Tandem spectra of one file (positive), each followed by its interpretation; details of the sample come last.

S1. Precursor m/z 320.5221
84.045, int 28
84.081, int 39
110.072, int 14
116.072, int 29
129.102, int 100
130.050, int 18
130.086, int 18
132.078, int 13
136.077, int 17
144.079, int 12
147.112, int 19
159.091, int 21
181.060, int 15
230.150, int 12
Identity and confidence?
Low-mass fragments fit 116.072 C5H10NO2+, 84.081 C5H10N+, 84.045 C4H6NO+. Observed at 0.7 min.

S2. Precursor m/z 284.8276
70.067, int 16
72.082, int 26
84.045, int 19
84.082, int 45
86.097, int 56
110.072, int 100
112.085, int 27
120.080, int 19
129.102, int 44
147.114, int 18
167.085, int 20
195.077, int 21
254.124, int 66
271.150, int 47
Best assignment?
Low-mass fragments fit 84.082 C5H10N+, 84.045 C4H6NO+, 72.082 C4H10N+. Observed at 0.7 min.

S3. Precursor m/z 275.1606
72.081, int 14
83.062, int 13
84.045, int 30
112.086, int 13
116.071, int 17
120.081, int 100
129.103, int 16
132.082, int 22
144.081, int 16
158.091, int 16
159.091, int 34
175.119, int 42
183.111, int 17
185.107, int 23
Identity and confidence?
Precursor loses C8H13NO5 to 72.081. Low-mass fragments fit 116.071 C5H10NO2+, 84.045 C4H6NO+, 83.062 C4H7N2+, 72.081 C4H10N+. Formula candidates: C12H23N2O5+ (score 0.10, explains 88%). Observed at 0.9 min.

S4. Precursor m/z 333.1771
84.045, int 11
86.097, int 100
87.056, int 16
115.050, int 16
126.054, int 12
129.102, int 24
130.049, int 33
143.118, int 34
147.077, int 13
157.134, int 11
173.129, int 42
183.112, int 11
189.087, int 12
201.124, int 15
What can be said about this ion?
Low-mass fragments fit 87.056 C3H7N2O+, 86.097 C5H12N+. Observed at 0.4 min.

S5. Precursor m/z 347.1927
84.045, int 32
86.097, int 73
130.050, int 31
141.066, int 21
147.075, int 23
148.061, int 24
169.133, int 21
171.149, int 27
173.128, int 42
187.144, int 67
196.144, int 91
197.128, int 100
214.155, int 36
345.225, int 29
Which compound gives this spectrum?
Ion formula probably C14H27N4O6+. This ion alone may not settle the call. Estimated probability 0.78. Observed at 0.4 min.
Peak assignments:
  214.155 C10H20N3O2+ (C4H7NO4 lost)
  197.128 C10H17N2O2+ (C4H10N2O4 lost)
  196.144 C10H18N3O+ (C4H9NO5 lost)
  187.144 C9H19N2O2+ (C5H8N2O4 lost)
  173.128 C8H17N2O2+ (C6H10N2O4 lost)
  171.149 C9H19N2O+ (C5H8N2O5 lost)
  169.133 C9H17N2O+ (C5H10N2O5 lost)
  148.061 C5H10NO4+ (C9H17N3O2 lost)
  147.075 C5H11N2O3+
  141.066 C6H9N2O2+
  130.050 C5H8NO3+
  86.097 C5H12N+
  84.045 C4H6NO+

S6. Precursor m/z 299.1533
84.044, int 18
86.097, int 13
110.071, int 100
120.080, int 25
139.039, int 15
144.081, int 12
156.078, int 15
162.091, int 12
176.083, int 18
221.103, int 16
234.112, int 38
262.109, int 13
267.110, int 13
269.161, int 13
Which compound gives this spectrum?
Low-mass fragments fit 86.097 C5H12N+. Observed at 0.6 min.

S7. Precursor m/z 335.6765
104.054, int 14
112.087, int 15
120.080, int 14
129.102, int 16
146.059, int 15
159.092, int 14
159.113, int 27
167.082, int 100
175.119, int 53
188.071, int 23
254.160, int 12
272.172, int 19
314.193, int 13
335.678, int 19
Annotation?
Unassigned. Observed at 0.9 min.

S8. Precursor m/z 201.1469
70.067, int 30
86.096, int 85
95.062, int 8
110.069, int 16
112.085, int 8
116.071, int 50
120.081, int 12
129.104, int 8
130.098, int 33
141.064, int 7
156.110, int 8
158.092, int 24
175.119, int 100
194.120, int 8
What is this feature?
Unknown. Observed at 0.5 min.

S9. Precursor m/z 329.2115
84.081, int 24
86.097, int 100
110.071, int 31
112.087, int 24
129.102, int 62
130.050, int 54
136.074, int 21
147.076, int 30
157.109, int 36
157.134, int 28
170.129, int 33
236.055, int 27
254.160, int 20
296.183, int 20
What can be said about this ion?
Low-mass fragments fit 86.097 C5H12N+, 84.081 C5H10N+. Observed at 0.4 min.

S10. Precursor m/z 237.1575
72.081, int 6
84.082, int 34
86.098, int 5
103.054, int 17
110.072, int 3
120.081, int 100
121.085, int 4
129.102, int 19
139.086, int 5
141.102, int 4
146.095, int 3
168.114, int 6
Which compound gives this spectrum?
Low-mass fragments fit 84.082 C5H10N+, 72.081 C4H10N+. Formula candidates: C13H21N2O2+ (score 0.25, explains 90%). Observed at 0.6 min.

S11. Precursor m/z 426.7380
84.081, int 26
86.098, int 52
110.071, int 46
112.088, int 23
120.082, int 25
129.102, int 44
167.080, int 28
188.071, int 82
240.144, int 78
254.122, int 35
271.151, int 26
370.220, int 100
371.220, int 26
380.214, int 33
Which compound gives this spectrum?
Low-mass fragments fit 86.098 C5H12N+, 84.081 C5H10N+. Observed at 0.8 min.

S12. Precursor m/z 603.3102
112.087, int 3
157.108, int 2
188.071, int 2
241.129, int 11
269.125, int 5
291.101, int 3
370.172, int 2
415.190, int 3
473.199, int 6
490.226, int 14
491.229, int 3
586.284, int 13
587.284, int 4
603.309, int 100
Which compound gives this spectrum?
Precursor loses NH3 to 586.284. Formula candidates: C28H47N2O12+ (score 0.32, explains 96%). Observed at 0.8 min.

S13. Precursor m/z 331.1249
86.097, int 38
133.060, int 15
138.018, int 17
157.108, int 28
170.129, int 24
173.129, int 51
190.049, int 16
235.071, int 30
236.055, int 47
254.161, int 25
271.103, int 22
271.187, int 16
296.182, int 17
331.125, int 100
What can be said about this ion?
Ion formula probably C12H19N4O7+. This scan alone may not settle the call. Estimated probability 0.87. Observed at 0.4 min.
Peak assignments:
  331.125 C12H19N4O7+ precursor
  271.103 C10H15N4O5+ (C2H4O2 lost)
  236.055 C11H10NO5+ (CH9N3O2 lost)
  235.071 C11H11N2O4+ (CH8N2O3 lost)
  190.049 C10H8NO3+ (C2H11N3O4 lost)
  173.129 C8H17N2O2+ (C4H2N2O5 lost)
  170.129 C8H16N3O+ (C4H3NO6 lost)
  157.108 C6H13N4O+ (C6H6O6 lost)
  138.018 C6H4NO3+ (C6H15N3O4 lost)
  133.060 C4H9N2O3+ (C8H10N2O4 lost)
  86.097 C5H12N+

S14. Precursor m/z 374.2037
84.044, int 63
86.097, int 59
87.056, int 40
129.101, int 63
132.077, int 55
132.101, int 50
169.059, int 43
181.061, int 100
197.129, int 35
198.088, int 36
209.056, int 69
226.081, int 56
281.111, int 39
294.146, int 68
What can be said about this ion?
Ion C15H28N5O6+, likely [M+H]+ of C15H27N5O6; structure open. This scan alone may not settle the call. Estimated probability 0.92. Observed at 0.7 min.
Chance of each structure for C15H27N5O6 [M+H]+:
  Asn-Gln-Leu, CC(C)CC(NC(=O)C(CCC(N)=O)NC(=O)C(N)CC(N)=O)C(=O)O, p=27%
  Asn-Gln-Ile, CCC(C)C(NC(=O)C(CCC(N)=O)NC(=O)C(N)CC(N)=O)C(=O)O, p=9%
  none of these, p=64%
Peak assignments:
  294.146 C14H20N3O4+ (CH8N2O2 lost)
  281.111 C13H17N2O5+ (C2H11N3O lost)
  226.081 C9H12N3O4+ (C6H16N2O2 lost)
  198.088 C8H12N3O3+ (C7H16N2O3 lost)
  197.129 C10H17N2O2+ (C5H11N3O4 lost)
  181.061 C8H9N2O3+ (C7H19N3O3 lost)
  132.101 C6H14NO2+
  132.077 C4H10N3O2+
  87.056 C3H7N2O+
  86.097 C5H12N+
  84.044 C4H6NO+

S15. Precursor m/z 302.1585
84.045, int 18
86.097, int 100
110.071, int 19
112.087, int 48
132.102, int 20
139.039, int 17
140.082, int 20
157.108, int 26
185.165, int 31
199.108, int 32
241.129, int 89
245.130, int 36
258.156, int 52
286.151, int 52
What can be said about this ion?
Ion formula probably C14H24NO6+. This ion alone may not settle the call. Estimated probability 0.63. Observed at 0.7 min.
Peak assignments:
  139.039 C7H7O3+ (C7H17NO3 lost)
  132.102 C6H14NO2+ (C8H10O4 lost)
  86.097 C5H12N+
  84.045 C4H6NO+

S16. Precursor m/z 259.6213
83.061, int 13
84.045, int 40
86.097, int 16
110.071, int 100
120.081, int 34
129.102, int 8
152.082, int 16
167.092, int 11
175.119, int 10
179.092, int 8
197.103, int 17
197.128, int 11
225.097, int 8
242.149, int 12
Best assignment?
Not annotated. Observed at 0.5 min.

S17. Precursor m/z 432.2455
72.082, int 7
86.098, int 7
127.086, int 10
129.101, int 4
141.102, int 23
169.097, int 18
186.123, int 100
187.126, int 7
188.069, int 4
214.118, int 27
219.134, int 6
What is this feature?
Ion C18H34N5O7+, likely [M+H]+ of C18H33N5O7; structure open. Estimated probability 0.87. Observed at 1.0 min.
Chance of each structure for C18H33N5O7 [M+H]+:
  CC(C)CC(NC(=O)C(NC(=O)C(N)CC(N)=O)C(C)C)C(=O)NC(CO)C(=O)O (in silico), p=12%
  none of these, p=88%
Peak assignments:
  219.134 C9H19N2O4+
  214.118 C9H16N3O3+
  186.123 C8H16N3O2+
  169.097 C8H13N2O2+
  141.102 C7H13N2O+
  127.086 C6H11N2O+
  86.098 C5H12N+
  72.082 C4H10N+

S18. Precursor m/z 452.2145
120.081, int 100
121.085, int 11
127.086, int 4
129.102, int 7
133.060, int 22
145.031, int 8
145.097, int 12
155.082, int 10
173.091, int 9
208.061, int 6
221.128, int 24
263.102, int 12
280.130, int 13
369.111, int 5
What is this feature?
Ion formula probably C20H30N5O7+. This ion alone may not settle the call. Estimated probability 0.50. Observed at 0.8 min.
Peak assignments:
  263.102 C13H15N2O4+ (C7H15N3O3 lost)
  221.128 C12H17N2O2+
  173.091 C7H13N2O3+
  155.082 C7H11N2O2+
  145.097 C6H13N2O2+
  133.060 C4H9N2O3+
  127.086 C6H11N2O+

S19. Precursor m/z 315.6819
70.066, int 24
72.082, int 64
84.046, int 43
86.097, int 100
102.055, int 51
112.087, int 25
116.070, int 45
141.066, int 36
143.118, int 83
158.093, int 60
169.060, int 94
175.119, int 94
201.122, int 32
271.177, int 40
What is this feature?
Low-mass fragments fit 102.055 C4H8NO2+, 86.097 C5H12N+, 84.046 C4H6NO+, 72.082 C4H10N+, 70.066 C4H8N+. Observed at 0.7 min.

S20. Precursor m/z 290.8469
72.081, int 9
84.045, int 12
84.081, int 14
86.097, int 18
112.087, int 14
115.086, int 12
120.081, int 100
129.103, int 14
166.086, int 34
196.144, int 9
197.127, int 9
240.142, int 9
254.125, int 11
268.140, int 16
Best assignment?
Low-mass fragments fit 86.097 C5H12N+, 84.081 C5H10N+, 72.081 C4H10N+. Observed at 0.5 min.

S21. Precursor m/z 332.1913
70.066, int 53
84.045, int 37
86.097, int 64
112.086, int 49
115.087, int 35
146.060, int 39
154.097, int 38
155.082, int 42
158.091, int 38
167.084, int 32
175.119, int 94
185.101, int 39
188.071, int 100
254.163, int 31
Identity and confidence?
Low-mass fragments fit 115.087 C5H11N2O+, 86.097 C5H12N+, 84.045 C4H6NO+, 70.066 C4H8N+. Observed at 0.8 min.

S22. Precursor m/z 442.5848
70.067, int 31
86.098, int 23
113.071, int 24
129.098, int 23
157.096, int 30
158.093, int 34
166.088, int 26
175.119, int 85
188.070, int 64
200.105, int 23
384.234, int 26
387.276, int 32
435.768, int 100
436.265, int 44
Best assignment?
Low-mass fragments fit 86.098 C5H12N+. Observed at 0.9 min.

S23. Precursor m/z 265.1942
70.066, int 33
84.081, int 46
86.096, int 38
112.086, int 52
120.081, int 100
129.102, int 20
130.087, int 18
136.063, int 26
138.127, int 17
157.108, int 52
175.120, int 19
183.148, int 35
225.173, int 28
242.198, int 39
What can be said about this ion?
Low-mass fragments fit 86.096 C5H12N+, 84.081 C5H10N+, 70.066 C4H8N+. Observed at 0.5 min.

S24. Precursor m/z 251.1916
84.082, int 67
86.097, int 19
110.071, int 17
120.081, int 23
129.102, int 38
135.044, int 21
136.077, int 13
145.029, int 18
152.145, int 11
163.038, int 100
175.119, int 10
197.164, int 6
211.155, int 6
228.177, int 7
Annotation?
Low-mass fragments fit 86.097 C5H12N+. Observed at 0.7 min.

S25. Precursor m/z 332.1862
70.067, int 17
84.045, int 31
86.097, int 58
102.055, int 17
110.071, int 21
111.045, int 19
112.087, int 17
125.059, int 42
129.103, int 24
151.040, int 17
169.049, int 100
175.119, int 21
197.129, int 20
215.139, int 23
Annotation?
Low-mass fragments fit 102.055 C4H8NO2+, 86.097 C5H12N+, 70.067 C4H8N+. Observed at 0.7 min.

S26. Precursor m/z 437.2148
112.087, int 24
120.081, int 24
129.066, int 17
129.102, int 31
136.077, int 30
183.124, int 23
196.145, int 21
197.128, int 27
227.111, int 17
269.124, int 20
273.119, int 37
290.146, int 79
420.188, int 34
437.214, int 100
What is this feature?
Precursor loses NH3 to 420.188. Formula candidates: C18H33N2O10+ (score 0.09, explains 94%). Observed at 0.6 min.

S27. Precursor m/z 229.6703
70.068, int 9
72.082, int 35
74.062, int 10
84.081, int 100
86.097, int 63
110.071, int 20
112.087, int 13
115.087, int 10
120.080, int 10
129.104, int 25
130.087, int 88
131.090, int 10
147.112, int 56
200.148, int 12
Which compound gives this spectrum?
Unknown. Observed at 0.6 min.

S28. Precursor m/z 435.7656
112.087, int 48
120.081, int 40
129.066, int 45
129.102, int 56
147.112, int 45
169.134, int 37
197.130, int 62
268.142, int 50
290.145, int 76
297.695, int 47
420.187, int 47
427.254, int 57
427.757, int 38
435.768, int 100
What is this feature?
No annotation. Observed at 0.5 min.

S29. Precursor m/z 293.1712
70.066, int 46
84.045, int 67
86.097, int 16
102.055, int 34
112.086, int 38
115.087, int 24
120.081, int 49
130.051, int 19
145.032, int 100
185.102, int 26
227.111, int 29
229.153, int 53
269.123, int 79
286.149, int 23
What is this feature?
Precursor loses CH2O2 + H2O to 229.153. Low-mass fragments fit 115.087 C5H11N2O+, 102.055 C4H8NO2+, 86.097 C5H12N+, 84.045 C4H6NO+, 70.066 C4H8N+. Observed at 0.9 min.

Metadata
Source given for the study: food metagenome
MS platform: maXis
Material: food and beverage
Method: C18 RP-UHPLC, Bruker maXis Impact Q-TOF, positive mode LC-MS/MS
Extract: ethanol
Dataset: Global Foodomics dataset 3500
Keywords: food
Repository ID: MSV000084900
